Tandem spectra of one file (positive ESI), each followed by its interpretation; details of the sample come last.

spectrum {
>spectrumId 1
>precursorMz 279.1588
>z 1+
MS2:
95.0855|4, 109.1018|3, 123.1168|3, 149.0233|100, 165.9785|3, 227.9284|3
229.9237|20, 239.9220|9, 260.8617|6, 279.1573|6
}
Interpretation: Tentatively Dibutyl phthalate, CCCCOC(=O)c1ccccc1C(=O)OCCCC or a related isomer (C16H22O4, [M+H]+). (p = 0.67). RT = 3.7 min.
Peaks:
- 149.0233 = C8H5O3+
- 279.1573 = C16H23O4+ precursor
Chance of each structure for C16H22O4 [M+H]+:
- Dibutyl phthalate, CCCCOC(=O)c1ccccc1C(=O)OCCCC, p=67%
- something else, p=33%

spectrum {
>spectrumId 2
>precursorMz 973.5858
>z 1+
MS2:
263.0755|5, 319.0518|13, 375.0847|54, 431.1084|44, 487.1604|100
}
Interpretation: Best ion formula, uncertain: C58H87O8P2+. A better scan would help confirm this. (p = 0.82). RT = 6.0 min.
Peaks:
- 319.0518 = C19H12O3P+
Chance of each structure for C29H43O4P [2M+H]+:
- CC(C)(C)c1cc2c(c(C(C)(C)C)c1)OP(=O)(O)Oc1c(cc(C(C)(C)C)cc1C(C)(C)C)C2, p=30%
- something else, p=70%

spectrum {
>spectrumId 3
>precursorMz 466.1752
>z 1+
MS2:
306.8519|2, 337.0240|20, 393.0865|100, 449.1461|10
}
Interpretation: Tentative formulas, best first: C28H24N3O4+, score 0.56. Top candidate: [M+H]+ of C28H23N3O4. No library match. RT = 3.0 min

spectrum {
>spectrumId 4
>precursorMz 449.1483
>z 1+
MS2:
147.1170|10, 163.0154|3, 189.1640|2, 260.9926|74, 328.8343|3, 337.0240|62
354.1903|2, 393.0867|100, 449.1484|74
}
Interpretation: Mass differences fit C4H8 to 393.0867. Low-mass fragments fit 147.1170 C11H15+. Tentative formulas, best first: C19H31O8P2+, score 0.41; C24H27NaO5P+, score 0.14. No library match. RT = 4.9 min

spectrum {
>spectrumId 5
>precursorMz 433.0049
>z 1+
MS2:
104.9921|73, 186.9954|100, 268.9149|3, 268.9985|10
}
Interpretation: Likely salt cluster ion: C10H15O10Na6+. (p = 0.87). RT = 2.7 min

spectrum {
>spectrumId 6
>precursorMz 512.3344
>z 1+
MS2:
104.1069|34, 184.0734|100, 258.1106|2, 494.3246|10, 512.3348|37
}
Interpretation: A weak lead: LPC 16:0;O, C24H50NO8P, [M+H]+. (p = 0.99). RT = 3.5 min.
Peaks:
- 104.1069 = C5H14NO+
- 184.0734 = C5H15NO4P+
- 494.3246 = C24H49NO7P+
- 512.3348 = C24H51NO8P+ precursor

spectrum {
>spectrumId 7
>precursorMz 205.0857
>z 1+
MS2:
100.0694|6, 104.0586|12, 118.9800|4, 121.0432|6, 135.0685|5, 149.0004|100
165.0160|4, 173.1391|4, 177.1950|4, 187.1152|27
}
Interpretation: Best ion formula, uncertain: C12H13O3+. A better scan would help confirm this. Some main peaks are unassigned, so the spectrum may be mixed. RT = 5.2 min

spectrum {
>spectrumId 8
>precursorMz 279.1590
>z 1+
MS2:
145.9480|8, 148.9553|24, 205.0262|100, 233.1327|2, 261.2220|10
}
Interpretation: Composition C16H23O4+; not identified further. A better scan would help confirm this. Some main peaks are unassigned, so the spectrum may be mixed. RT = 3.0 min

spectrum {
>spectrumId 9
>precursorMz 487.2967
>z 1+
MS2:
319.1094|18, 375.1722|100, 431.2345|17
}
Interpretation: Tentatively CC(C)(C)c1cc2c(c(C(C)(C)C)c1)OP(=O)(O)Oc1c(cc(C(C)(C)C)cc1C(C)(C)C)C2 (C29H43O4P, [M+H]+). Likely class: Organic phosphoric acids and derivatives. (p = 0.53). RT = 5.3 min.
Peaks:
- 319.1094 = C17H20O4P+
- 375.1722 = C21H28O4P+
- 431.2345 = C25H36O4P+
Chance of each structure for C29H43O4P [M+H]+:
- CC(C)(C)c1cc2c(c(C(C)(C)C)c1)OP(=O)(O)Oc1c(cc(C(C)(C)C)cc1C(C)(C)C)C2, p=53%
- CC(C)(C)c1ccc2c(C(C)(C)C)c1Cc1c(C(C)(C)C)ccc(c1C(C)(C)C)OP(=O)(O)O2, p=4%
- COP1(=O)Oc2c(cc(C(C)(C)C)cc2C(C)(C)C)-c2cc(C(C)(C)C)cc(C(C)(C)C)c2O1, p=4%
- CC(C)(C)c1cc2c(c(C(C)(C)C)c1)Cc1c(cc(C(C)(C)C)cc1C(C)(C)C)OP(=O)(O)O2, p=4%
- something else, p=35%

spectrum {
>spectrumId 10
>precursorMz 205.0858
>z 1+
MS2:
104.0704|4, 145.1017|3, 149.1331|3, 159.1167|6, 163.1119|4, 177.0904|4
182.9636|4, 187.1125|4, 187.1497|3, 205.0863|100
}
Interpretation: Best ion formula, uncertain: C12H13O3+. A better scan would help confirm this. RT = 3.4 min

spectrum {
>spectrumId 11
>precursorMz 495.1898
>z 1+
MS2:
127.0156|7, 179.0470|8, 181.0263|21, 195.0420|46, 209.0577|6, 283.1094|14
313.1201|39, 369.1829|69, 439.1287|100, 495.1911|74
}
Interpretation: Mass differences fit C4H8 to 439.1287. Tentative formulas, best first: C21H37O9P2+, score 0.85. Top candidate: [M+H]+ of C21H36O9P2. Under C21H37O9P2+: main product ions: 439.1287 C17H29O9P2+, 369.1829 C19H30O5P+, 313.1201 C15H22O5P+, 283.1094 C14H20O4P+, 209.0577 C7H14O5P+, 195.0420 C6H12O5P+, 181.0263 C5H10O5P+, 179.0470 C6H12O4P+, 127.0156 C2H8O4P+. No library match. RT = 4.4 min

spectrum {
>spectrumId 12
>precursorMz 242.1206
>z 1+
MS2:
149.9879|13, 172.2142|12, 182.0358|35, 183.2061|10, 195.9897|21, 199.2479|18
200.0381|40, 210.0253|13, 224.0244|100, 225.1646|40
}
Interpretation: Best ion formula, uncertain: C12H20NO2S+. A better scan would help confirm this. Some main peaks are unassigned, so the spectrum may be mixed. RT = 3.5 min

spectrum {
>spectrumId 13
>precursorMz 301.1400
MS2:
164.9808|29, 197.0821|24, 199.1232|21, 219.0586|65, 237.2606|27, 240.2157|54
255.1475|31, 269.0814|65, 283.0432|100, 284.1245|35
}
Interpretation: Composition C16H22NaO4+; not identified further. Another ion of the same compound would help confirm this. Some main peaks are unassigned, so the spectrum may be mixed. RT = 2.7 min

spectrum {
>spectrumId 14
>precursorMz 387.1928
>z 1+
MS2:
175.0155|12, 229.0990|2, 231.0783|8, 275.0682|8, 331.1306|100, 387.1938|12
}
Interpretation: Mass differences fit C4H8 to 331.1306. Tentative formulas, best first: C19H32O6P+, score 0.20. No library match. RT = 5.0 min

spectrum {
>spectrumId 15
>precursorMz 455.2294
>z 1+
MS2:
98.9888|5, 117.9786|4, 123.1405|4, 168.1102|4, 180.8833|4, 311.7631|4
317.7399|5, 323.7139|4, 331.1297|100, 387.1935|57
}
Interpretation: C25H27N8O+; most likely C25H26N8O as [M+H]+. No structure assigned. (p = 0.71). RT = 4.6 min.
Peaks:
- 331.1297 = C18H15N6O+
- 387.1935 = C22H23N6O+

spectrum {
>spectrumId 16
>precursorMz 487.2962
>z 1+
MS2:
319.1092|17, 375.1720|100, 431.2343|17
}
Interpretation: Tentatively CC(C)(C)c1cc2c(c(C(C)(C)C)c1)OP(=O)(O)Oc1c(cc(C(C)(C)C)cc1C(C)(C)C)C2 (C29H43O4P, [M+H]+). Likely class: Organic phosphoric acids and derivatives. (p = 0.54). RT = 5.9 min.
Peaks:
- 319.1092 = C17H20O4P+
- 375.1720 = C21H28O4P+
- 431.2343 = C25H36O4P+
Chance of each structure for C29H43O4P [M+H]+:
- CC(C)(C)c1cc2c(c(C(C)(C)C)c1)OP(=O)(O)Oc1c(cc(C(C)(C)C)cc1C(C)(C)C)C2, p=54%
- CC(C)(C)c1ccc2c(C(C)(C)C)c1Cc1c(C(C)(C)C)ccc(c1C(C)(C)C)OP(=O)(O)O2, p=4%
- COP1(=O)Oc2c(cc(C(C)(C)C)cc2C(C)(C)C)-c2cc(C(C)(C)C)cc(C(C)(C)C)c2O1, p=4%
- CC(C)(C)c1cc2c(c(C(C)(C)C)c1)Cc1c(cc(C(C)(C)C)cc1C(C)(C)C)OP(=O)(O)O2, p=4%
- something else, p=34%

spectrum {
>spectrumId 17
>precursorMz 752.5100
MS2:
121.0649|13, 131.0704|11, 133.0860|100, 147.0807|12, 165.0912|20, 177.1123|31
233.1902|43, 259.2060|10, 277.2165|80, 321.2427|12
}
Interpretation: Low-mass fragments fit 165.0912 C10H13O2+, 133.0860 C6H13O3+, 131.0704 C6H11O3+, 121.0649 C8H9O+. Often a marker: 133.0860 (polyethylene glycol unit); isomers are possible. Formula: undetermined. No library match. RT = 5.5 min

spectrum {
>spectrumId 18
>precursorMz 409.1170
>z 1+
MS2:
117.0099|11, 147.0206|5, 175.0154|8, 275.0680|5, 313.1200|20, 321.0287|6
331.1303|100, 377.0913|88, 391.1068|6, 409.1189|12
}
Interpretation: Likely metal adduct ion. (p = 0.80). RT = 4.1 min

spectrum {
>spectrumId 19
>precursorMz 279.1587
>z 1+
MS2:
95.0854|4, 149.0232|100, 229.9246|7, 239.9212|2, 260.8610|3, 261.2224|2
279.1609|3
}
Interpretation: C16H23O4+; most likely C16H22O4 as [M+H]+. No structure assigned. Likely class: Benzene and substituted derivatives. (p = 0.91). RT = 4.2 min.
Peaks:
- 149.0232 = C8H5O3+
- 279.1609 = C16H23O4+ precursor
Chance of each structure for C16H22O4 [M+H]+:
- Dibutyl phthalate, CCCCOC(=O)c1ccccc1C(=O)OCCCC, p=30%
- Diisobutyl phthalate, CC(C)COC(=O)c1ccccc1C(=O)OCC(C)C, p=8%
- MEHP, CCCCC(CC)COC(=O)c1ccccc1C(=O)O, p=5%
- Octyl hydrogen phthalate, CCCCCCCCOC(=O)c1ccccc1C(=O)O, p=5%
- something else, p=52%

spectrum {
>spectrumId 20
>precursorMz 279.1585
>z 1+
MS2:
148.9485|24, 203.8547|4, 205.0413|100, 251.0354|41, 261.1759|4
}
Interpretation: Best ion formula, uncertain: C16H23O4+. Some main peaks are unassigned, so the spectrum may be mixed. RT = 4.7 min

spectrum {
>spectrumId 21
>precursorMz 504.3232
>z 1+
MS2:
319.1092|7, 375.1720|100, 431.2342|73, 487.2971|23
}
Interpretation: Best ion formula, uncertain: C29H47NO4P+. (p = 0.59). RT = 4.9 min.
Peaks:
- 319.1092 = C17H20O4P+
- 375.1720 = C21H28O4P+
- 431.2342 = C25H36O4P+
- 487.2971 = C29H44O4P+
Chance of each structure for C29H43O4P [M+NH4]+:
- CC(C)(C)c1cc2c(c(C(C)(C)C)c1)OP(=O)(O)Oc1c(cc(C(C)(C)C)cc1C(C)(C)C)C2, p=47%
- something else, p=53%

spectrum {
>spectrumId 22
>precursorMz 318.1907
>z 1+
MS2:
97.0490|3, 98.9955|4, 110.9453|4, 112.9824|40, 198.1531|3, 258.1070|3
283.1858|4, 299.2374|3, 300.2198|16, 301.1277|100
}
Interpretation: Best ion formula, uncertain: C15H28NO6+. A better scan would help confirm this. Some main peaks are unassigned, so the spectrum may be mixed. RT = 3.8 min

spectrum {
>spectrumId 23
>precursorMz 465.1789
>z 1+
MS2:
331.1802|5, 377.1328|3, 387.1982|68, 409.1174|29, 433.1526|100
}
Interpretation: Mass differences fit CH4O to 433.1526, C4H8 to 409.1174. Tentative formulas, best first: C21H29N4O6S+, score 0.28. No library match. RT = 4.6 min

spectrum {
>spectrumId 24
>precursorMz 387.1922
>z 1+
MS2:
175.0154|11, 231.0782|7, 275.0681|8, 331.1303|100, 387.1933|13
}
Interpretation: Mass differences fit C4H8 to 331.1303. Tentative formulas, best first: C19H32O6P+, score 0.63; C24H28NaO3+, score 0.11. Top candidate: [M+H]+ of C19H31O6P. Under C19H32O6P+: fragments: 331.1303 C15H24O6P+, 275.0681 C11H16O6P+, 231.0782 C10H16O4P+, 175.0154 C6H8O4P+. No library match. RT = 4.6 min

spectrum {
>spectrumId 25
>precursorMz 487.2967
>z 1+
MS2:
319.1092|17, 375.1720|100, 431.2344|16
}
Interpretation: Tentatively CC(C)(C)c1cc2c(c(C(C)(C)C)c1)OP(=O)(O)Oc1c(cc(C(C)(C)C)cc1C(C)(C)C)C2 (C29H43O4P, [M+H]+). Likely class: Organic phosphoric acids and derivatives. (p = 0.53). RT = 4.9 min.
Peaks:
- 319.1092 = C17H20O4P+
- 375.1720 = C21H28O4P+
- 431.2344 = C25H36O4P+
Chance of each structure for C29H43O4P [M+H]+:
- CC(C)(C)c1cc2c(c(C(C)(C)C)c1)OP(=O)(O)Oc1c(cc(C(C)(C)C)cc1C(C)(C)C)C2, p=53%
- CC(C)(C)c1ccc2c(C(C)(C)C)c1Cc1c(C(C)(C)C)ccc(c1C(C)(C)C)OP(=O)(O)O2, p=4%
- COP1(=O)Oc2c(cc(C(C)(C)C)cc2C(C)(C)C)-c2cc(C(C)(C)C)cc(C(C)(C)C)c2O1, p=4%
- CC(C)(C)c1cc2c(c(C(C)(C)C)c1)Cc1c(cc(C(C)(C)C)cc1C(C)(C)C)OP(=O)(O)O2, p=4%
- something else, p=35%

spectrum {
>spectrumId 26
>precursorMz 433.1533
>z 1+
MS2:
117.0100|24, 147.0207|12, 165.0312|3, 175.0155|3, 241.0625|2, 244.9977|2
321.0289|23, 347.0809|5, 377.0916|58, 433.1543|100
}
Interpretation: Best ion formula, uncertain: C19H31O7P2+. (p = 0.54). RT = 4.4 min.
Peaks:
- 147.0207 = C5H8O3P+
- 165.0312 = C5H10O4P+
- 175.0155 = C6H8O4P+
- 244.9977 = C5H11O7P2+
- 321.0289 = C11H15O7P2+
- 347.0809 = C14H21O6P2+
- 377.0916 = C15H23O7P2+
- 433.1543 = C19H31O7P2+ precursor
Chance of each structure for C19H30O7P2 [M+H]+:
- CC(C)(C)c1ccc(OP2(=O)OCC3(COP(=O)(O)C3)CO2)c(C(C)(C)C)c1 (in silico), p=16%
- something else, p=84%

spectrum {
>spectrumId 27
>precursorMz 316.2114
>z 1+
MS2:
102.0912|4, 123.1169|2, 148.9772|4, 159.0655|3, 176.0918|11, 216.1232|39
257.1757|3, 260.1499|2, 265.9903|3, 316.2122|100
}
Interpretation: C16H30NO5+; most likely C16H29NO5 as [M+H]+. No structure assigned. (p = 0.76). RT = 3.2 min.
Peaks:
- 102.0912 = C5H12NO+
- 123.1169 = C9H15+
- 159.0655 = C7H11O4+
- 176.0918 = C7H14NO4+
- 216.1232 = C10H18NO4+
- 260.1499 = C12H22NO5+
- 316.2122 = C16H30NO5+ precursor
Chance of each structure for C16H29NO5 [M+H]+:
- COC(=O)CCC(=O)OCCN1C(C)(C)CC(O)CC1(C)C, p=37%
- C=C(CC(=O)OC)OOCCN1C(C)(C)CC(O)CC1(C)C, p=17%
- something else, p=46%

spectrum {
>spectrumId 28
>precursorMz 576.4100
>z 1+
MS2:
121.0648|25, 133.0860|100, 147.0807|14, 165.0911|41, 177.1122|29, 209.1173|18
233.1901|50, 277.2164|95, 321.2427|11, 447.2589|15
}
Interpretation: Tentatively Anapoe-X-114, CC(C)(C)CC(C)(C)c1ccc(OCCOCCOCCOCCOCCOCCOCCOCCO)cc1 (C30H54O9, [M+NH4]+). Likely class: Benzene and substituted derivatives. (p = 0.61). RT = 5.8 min.
Peaks:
- 121.0648 = C8H9O+
- 133.0860 = C6H13O3+
- 147.0807 = C10H11O+
- 165.0911 = C10H13O2+
- 177.1122 = C8H17O4+
- 209.1173 = C12H17O3+
- 233.1901 = C16H25O+
- 277.2164 = C18H29O2+
- 447.2589 = C22H39O9+
Chance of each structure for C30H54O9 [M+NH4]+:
- Anapoe-X-114, CC(C)(C)CC(C)(C)c1ccc(OCCOCCOCCOCCOCCOCCOCCOCCO)cc1, p=61%
- something else, p=39%

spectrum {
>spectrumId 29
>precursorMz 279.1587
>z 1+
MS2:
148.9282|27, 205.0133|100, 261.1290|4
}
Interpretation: Best ion formula, uncertain: C16H23O4+. Some main peaks are unassigned, so the spectrum may be mixed. RT = 5.1 min

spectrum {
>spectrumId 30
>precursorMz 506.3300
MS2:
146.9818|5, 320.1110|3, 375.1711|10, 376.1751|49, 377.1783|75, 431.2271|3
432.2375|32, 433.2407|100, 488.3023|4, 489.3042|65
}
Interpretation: Mass differences fit NH3 to 489.3042. Formula: undetermined. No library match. RT = 5.9 min

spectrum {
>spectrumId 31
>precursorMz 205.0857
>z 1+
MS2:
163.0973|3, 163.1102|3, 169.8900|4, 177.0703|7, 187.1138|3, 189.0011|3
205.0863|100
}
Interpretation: Best ion formula, uncertain: C12H13O3+. A better scan would help confirm this. RT = 4.7 min

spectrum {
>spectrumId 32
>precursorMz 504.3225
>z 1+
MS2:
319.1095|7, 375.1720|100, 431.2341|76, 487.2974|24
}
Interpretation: Best ion formula, uncertain: C29H47NO4P+. (p = 0.59). RT = 6.1 min.
Peaks:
- 319.1095 = C17H20O4P+
- 375.1720 = C21H28O4P+
- 431.2341 = C25H36O4P+
- 487.2974 = C29H44O4P+
Chance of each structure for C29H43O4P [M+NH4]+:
- CC(C)(C)c1cc2c(c(C(C)(C)C)c1)OP(=O)(O)Oc1c(cc(C(C)(C)C)cc1C(C)(C)C)C2, p=47%
- something else, p=53%

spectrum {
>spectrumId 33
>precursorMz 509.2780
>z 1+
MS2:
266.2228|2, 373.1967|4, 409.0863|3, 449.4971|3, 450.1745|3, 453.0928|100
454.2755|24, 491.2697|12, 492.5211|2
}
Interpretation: Composition C29H43NaO4P+; not identified further. Another ion of the same compound would help confirm this. RT = 6.1 min

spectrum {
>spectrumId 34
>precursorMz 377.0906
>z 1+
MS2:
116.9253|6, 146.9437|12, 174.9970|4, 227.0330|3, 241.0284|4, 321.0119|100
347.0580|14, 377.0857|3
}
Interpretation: Likely calcium adduct ion: CaC17H21O7+. A better scan would help confirm this. (p = 0.77). RT = 4.3 min

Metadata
Source: Homo sapiens
Instrument: LTQ Velos ETD
This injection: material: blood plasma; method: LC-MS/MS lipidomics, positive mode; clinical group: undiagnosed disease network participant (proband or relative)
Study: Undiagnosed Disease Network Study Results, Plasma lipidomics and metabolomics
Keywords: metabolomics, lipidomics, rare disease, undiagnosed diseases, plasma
